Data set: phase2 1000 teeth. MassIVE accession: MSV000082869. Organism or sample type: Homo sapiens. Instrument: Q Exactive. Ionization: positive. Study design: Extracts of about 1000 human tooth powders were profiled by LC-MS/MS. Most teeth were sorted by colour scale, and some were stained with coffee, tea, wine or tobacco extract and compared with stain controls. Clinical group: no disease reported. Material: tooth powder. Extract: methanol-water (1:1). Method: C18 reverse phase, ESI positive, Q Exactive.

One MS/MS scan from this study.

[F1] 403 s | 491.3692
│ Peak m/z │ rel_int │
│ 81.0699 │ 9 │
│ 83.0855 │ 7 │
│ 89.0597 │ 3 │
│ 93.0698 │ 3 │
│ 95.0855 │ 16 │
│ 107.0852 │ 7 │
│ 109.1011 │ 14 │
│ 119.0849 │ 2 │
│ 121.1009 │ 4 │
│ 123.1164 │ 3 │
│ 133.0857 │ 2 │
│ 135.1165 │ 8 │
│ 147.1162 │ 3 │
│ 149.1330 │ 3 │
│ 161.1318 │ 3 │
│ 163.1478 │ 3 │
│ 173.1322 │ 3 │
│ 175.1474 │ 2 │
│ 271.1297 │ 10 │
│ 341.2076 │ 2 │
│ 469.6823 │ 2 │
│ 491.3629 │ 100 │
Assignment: Fragments with one fitting formula: 173.1322 C13H17+, 163.1478 C12H19+, 161.1318 C12H17+, 147.1162 C11H15+, 135.1165 C10H15+, 133.0857 C6H13O3+, 123.1164 C9H15+, 121.1009 C9H13+, 119.0849 C9H11+, 109.1011 C8H13+, 107.0852 C8H11+, 95.0855 C7H11+, 93.0698 C7H9+, 89.0597 C4H9O2+, 83.0855 C6H11+, 81.0699 C6H9+. No formula scored well. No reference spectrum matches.
